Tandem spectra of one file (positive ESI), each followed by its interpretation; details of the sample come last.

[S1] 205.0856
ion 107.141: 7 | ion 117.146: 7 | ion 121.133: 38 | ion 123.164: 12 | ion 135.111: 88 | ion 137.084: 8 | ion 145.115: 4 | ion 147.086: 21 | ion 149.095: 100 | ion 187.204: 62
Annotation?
Tentative composition C12H13O3+. Some main peaks are unassigned, so the spectrum may be mixed. tR 19.5 min.

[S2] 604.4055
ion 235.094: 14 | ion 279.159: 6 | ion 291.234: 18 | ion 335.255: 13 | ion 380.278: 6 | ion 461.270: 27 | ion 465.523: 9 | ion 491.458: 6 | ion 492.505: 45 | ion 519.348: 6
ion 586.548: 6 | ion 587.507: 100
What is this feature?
Tentative composition C31H58NO10+. This scan alone may not settle the call. Some main peaks are unassigned, so the spectrum may be mixed. tR 19.7 min.

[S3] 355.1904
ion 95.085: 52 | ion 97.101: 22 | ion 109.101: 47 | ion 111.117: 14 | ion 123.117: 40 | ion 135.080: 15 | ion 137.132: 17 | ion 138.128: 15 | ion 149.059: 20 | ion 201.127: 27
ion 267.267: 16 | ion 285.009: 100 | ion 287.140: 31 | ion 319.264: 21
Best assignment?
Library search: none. No confident formula. Fragments with one fitting formula: 123.117 C9H15+, 109.101 C8H13+, 95.085 C7H11+. tR 19.7 min.

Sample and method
Organism or sample type: Homo sapiens
Mass spectrometer: LTQ Orbitrap Velos
Treatment: mock infection (control)
Material: primary lung fibroblasts
Time: 12 h
Method: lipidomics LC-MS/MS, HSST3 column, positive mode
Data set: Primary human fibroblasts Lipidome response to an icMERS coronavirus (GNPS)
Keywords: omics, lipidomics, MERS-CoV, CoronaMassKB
